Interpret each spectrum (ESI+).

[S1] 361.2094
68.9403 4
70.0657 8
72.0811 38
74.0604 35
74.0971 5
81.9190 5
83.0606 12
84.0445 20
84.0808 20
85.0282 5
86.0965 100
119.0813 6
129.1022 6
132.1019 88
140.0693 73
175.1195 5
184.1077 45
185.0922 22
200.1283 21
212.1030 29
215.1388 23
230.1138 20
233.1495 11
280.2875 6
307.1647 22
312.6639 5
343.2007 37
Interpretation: [M+H]+ of C15H28N4O6; a weak lead is Gln-Thr-Leu, CC(C)CC(NC(=O)C(NC(=O)C(N)CCC(N)=O)C(C)O)C(=O)O or something close to it. Confidence 0.51. Observed at 45 s.
Ranked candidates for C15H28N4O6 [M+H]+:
  0.30 Gln-Thr-Leu, CC(C)CC(NC(=O)C(NC(=O)C(N)CCC(N)=O)C(C)O)C(=O)O
  0.11 Gln-Thr-Ile, CCC(C)C(NC(=O)C(NC(=O)C(N)CCC(N)=O)C(C)O)C(=O)O
  0.59 something else
Assigned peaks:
  70.0657 = C4H8N+
  72.0811 = C4H10N+
  74.0604 = C3H8NO+
  74.0971 = C4H12N+
  83.0606 = C4H7N2+
  84.0445 = C4H6NO+
  84.0808 = C5H10N+
  85.0282 = C4H5O2+
  86.0965 = C5H12N+
  119.0813 = C4H11N2O2+
  129.1022 = C6H13N2O+
  132.1019 = C6H14NO2+
  140.0693 = C5H8N4O+•
  175.1195 = C6H15N4O2+
  184.1077 = C8H14N3O2+
  185.0922 = C8H13N2O3+
  200.1283 = C10H18NO3+
  212.1030 = C9H14N3O3+
  215.1388 = C10H19N2O3+
  230.1138 = C9H16N3O4+
  233.1495 = C10H21N2O4+

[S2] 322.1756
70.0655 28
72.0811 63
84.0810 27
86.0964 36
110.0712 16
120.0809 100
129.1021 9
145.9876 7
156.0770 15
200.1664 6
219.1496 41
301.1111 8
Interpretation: [M+H]+ of C16H23N3O4; probably Val-Phe-Gly, CC(C)C(N)C(=O)NC(Cc1ccccc1)C(=O)NCC(=O)O or a near isomer. Class: Polypeptides. Confidence 0.70. Observed at 56 s.
Ranked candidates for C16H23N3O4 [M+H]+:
  0.70 Val-Phe-Gly, CC(C)C(N)C(=O)NC(Cc1ccccc1)C(=O)NCC(=O)O
  0.30 something else
Assigned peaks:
  70.0655 = C4H8N+
  72.0811 = C4H10N+
  84.0810 = C5H10N+
  86.0964 = C5H12N+
  110.0712 = C5H8N3+
  120.0809 = C8H10N+
  129.1021 = C6H13N2O+
  156.0770 = C6H10N3O2+
  219.1496 = C13H19N2O+

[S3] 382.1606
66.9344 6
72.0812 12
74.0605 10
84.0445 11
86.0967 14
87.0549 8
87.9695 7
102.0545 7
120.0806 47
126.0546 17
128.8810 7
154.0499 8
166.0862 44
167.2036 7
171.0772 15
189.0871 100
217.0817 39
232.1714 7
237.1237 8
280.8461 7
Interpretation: [M+H]+ of C17H23N3O7; probably Ser-Glu-Phe, NC(CO)C(=O)NC(CCC(=O)O)C(=O)NC(Cc1ccccc1)C(=O)O or a near isomer. Confidence 0.72. Observed at 75 s.
Ranked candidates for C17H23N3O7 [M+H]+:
  0.72 Ser-Glu-Phe, NC(CO)C(=O)NC(CCC(=O)O)C(=O)NC(Cc1ccccc1)C(=O)O
  0.28 something else
Assigned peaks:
  72.0812 = C4H10N+
  74.0605 = C3H8NO+
  84.0445 = C4H6NO+
  86.0967 = C5H12N+
  87.0549 = C3H7N2O+
  102.0545 = C4H8NO2+
  120.0806 = C8H10N+
  126.0546 = C6H8NO2+
  154.0499 = C7H8NO3+
  166.0862 = C9H12NO2+
  171.0772 = C7H11N2O3+
  189.0871 = C7H13N2O4+
  217.0817 = C8H13N2O5+
  237.1237 = C12H17N2O3+

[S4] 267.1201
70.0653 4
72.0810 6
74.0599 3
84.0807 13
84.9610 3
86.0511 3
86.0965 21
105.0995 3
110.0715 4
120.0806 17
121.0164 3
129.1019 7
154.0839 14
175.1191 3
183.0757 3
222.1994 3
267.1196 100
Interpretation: Fragments with one fitting formula: 120.0806 C8H10N+, 86.0965 C5H12N+, 84.0807 C5H10N+, 74.0599 C3H8NO+, 72.0810 C4H10N+, 70.0653 C4H8N+. Possible markers: 120.0806 (phenylalanine immonium), 86.0965 (leucine or isoleucine immonium), 84.0807 (lysine or pipecolate immonium). No confident formula. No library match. Observed at 132 s.

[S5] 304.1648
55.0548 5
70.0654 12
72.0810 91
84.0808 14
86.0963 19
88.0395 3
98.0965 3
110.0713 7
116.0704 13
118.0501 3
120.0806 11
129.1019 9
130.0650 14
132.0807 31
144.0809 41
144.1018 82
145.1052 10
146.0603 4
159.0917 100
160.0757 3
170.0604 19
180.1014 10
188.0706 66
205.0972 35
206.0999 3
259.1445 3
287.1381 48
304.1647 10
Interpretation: [M+H]+ of C16H21N3O3; probably Val-trp, CC(C)C(N)C(=O)NC(Cc1c[nH]c2ccccc12)C(=O)O or a near isomer. Class: Carboxylic acids and derivatives. Confidence 0.74. Observed at 135 s.
Ranked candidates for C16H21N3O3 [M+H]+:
  0.74 Val-trp, CC(C)C(N)C(=O)NC(Cc1c[nH]c2ccccc12)C(=O)O
  0.04 tryptophylvaline, CC(C)C(NC(=O)C(N)Cc1c[nH]c2ccccc12)C(=O)O
  0.03 2-(2-aminopentanoylamino)-3-(1H-indol-3-yl)propanoic acid, CCCC(N)C(=O)NC(Cc1c[nH]c2ccccc12)C(=O)O
  0.19 something else
Assigned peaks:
  55.0548 = C4H7+
  70.0654 = C4H8N+
  72.0810 = C4H10N+
  84.0808 = C5H10N+
  86.0963 = C5H12N+
  110.0713 = C5H8N3+
  116.0704 = C5H10NO2+
  120.0806 = C8H10N+
  129.1019 = C6H13N2O+
  130.0650 = C9H8N+
  132.0807 = C9H10N+
  144.0809 = C10H10N+
  144.1018 = C7H14NO2+
  159.0917 = C10H11N2+
  170.0604 = C11H8NO+
  180.1014 = C10H14NO2+
  188.0706 = C11H10NO2+
  205.0972 = C11H13N2O2+ (C5H9NO lost)
  287.1381 = C16H19N2O3+ (NH3 lost)
  304.1647 = precursor

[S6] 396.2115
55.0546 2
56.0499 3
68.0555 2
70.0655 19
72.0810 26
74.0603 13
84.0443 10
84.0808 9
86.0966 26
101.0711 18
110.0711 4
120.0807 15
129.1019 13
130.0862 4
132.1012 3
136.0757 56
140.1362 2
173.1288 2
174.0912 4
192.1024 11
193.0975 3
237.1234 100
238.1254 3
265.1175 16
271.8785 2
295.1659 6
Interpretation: [M+H]+ of C19H29N3O6; a weak lead is Thr-Tyr-Ile, CCC(C)C(NC(=O)C(Cc1ccc(O)cc1)NC(=O)C(N)C(C)O)C(=O)O or something close to it. Confidence 0.52. Observed at 143 s.
Assigned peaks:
  70.0655 = C4H8N+
  72.0810 = C4H10N+
  74.0603 = C3H8NO+
  84.0443 = C4H6NO+
  84.0808 = C5H10N+
  86.0966 = C5H12N+
  101.0711 = C4H9N2O+
  120.0807 = C8H10N+
  129.1019 = C6H13N2O+
  136.0757 = C8H10NO+
  174.0912 = C11H12NO+
  192.1024 = C11H14NO2+
  237.1234 = C12H17N2O3+
  265.1175 = C13H17N2O4+
  295.1659 = C15H23N2O4+

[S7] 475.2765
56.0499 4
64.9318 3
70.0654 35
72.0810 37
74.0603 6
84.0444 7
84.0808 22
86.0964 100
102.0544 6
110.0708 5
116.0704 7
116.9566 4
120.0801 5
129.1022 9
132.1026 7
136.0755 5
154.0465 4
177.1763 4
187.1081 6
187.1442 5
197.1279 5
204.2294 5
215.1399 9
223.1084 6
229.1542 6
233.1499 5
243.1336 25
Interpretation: Ion formula probably C21H39N4O8+. A better scan would help confirm this. Confidence 0.78. Observed at 150 s.
Assigned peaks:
  70.0654 = C4H8N+
  72.0810 = C4H10N+
  74.0603 = C3H8NO+
  84.0444 = C4H6NO+
  84.0808 = C5H10N+
  86.0964 = C5H12N+
  102.0544 = C4H8NO2+
  110.0708 = C5H8N3+
  116.0704 = C5H10NO2+
  120.0801 = C8H10N+
  129.1022 = C6H13N2O+
  132.1026 = C6H14NO2+
  136.0755 = C8H10NO+
  187.1081 = C8H15N2O3+
  187.1442 = C9H19N2O2+
  197.1279 = C10H17N2O2+
  215.1399 = C10H19N2O3+
  223.1084 = C11H15N2O3+
  229.1542 = C11H21N2O3+
  233.1499 = C10H21N2O4+
  243.1336 = C11H19N2O4+

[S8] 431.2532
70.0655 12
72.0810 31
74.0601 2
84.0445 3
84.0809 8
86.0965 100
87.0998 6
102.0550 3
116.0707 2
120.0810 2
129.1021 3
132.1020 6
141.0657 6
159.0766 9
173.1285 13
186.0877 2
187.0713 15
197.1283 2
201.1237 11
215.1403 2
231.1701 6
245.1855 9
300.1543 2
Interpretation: Fragments with one fitting formula: 173.1285 C8H17N2O2+, 159.0766 C6H11N2O3+, 141.0657 C6H9N2O2+, 132.1020 C6H14NO2+, 86.0965 C5H12N+, 84.0809 C5H10N+, 72.0810 C4H10N+, 70.0655 C4H8N+. Possible markers: 86.0965 (leucine or isoleucine immonium). Formula candidates: C24H35N2O5+ (score 0.48, explains 93%). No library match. Observed at 164 s.

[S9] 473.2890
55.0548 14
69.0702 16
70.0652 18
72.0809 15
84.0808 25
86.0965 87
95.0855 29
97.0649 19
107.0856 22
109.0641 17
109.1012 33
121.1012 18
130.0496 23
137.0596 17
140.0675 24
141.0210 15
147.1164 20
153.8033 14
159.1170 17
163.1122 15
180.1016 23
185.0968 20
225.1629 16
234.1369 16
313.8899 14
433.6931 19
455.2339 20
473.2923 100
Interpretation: Fragments with one fitting formula: 163.1122 C11H15O+, 159.1170 C12H15+, 147.1164 C11H15+, 130.0496 C5H8NO3+, 121.1012 C9H13+, 109.1012 C8H13+, 107.0856 C8H11+, 97.0649 C6H9O+, 95.0855 C7H11+, 86.0965 C5H12N+, 84.0808 C5H10N+, 72.0809 C4H10N+, 70.0652 C4H8N+, 69.0702 C5H9+, 55.0548 C4H7+. Possible markers: 86.0965 (leucine or isoleucine immonium), 84.0808 (lysine or pipecolate immonium), 70.0652 (proline immonium). No confident formula. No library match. Observed at 213 s.

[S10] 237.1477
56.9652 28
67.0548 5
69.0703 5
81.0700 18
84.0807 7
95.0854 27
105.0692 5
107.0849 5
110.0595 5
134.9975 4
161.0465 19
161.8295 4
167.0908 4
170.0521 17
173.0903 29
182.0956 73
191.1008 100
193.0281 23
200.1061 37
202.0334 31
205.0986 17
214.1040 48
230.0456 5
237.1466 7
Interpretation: Ion formula probably C14H21O3+. This spectrum alone may not be enough to confirm it. Much of the strong signal is not assigned to this ion. Observed at 215 s.

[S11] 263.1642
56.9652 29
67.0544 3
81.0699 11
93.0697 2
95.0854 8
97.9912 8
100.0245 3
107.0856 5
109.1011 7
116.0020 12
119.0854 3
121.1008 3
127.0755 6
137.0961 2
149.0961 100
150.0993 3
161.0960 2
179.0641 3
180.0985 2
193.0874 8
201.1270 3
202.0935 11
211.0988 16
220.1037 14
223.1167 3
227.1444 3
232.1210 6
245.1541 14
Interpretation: Ion C16H23O3+, likely [M+H]+ of C16H22O3; structure open. Confidence 0.79. Observed at 241 s.
Ranked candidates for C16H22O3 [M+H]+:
  0.17 CC(=CCc1c(O)cc(C)c(C)c1C)CCC(=O)O
  0.08 Cc1cc(C)c2c(c1C)OC(C)(CCC(=O)O)CC2 (in silico)
  0.75 something else
Assigned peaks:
  81.0699 = C6H9+
  95.0854 = C7H11+
  107.0856 = C8H11+
  109.1011 = C8H13+
  127.0755 = C7H11O2+
  149.0961 = C10H13O+
  245.1541 = C16H21O2+ (H2O lost)

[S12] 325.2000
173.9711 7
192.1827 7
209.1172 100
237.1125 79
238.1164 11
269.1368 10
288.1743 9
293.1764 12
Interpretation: Ion C18H29O5+, likely [M+H]+ of C18H28O5; structure open. Confidence 0.81. Observed at 353 s.
Assigned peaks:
  209.1172 = C12H17O3+
  237.1125 = C13H17O4+ (C5H12O lost)

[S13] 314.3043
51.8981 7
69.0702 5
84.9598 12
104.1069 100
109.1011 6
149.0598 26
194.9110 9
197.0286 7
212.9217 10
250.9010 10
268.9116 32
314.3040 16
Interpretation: Ion formula probably C19H40NO2+. Confidence 0.79. Observed at 426 s.
Ranked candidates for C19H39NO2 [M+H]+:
  0.17 N-[(2R)-1-hydroxy-3-methylbutan-2-yl]tetradecanamide, CCCCCCCCCCCCCC(=O)NC(CO)C(C)C
  0.10 3-(dimethylamino)propyl tetradecanoate, CCCCCCCCCCCCCC(=O)OCCCN(C)C
  0.73 something else
Assigned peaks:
  69.0702 = C5H9+
  104.1069 = C5H14NO+
  109.1011 = C8H13+
  314.3040 = precursor

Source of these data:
Organism or sample type: Rattus norvegicus
Instrument: maXis
Run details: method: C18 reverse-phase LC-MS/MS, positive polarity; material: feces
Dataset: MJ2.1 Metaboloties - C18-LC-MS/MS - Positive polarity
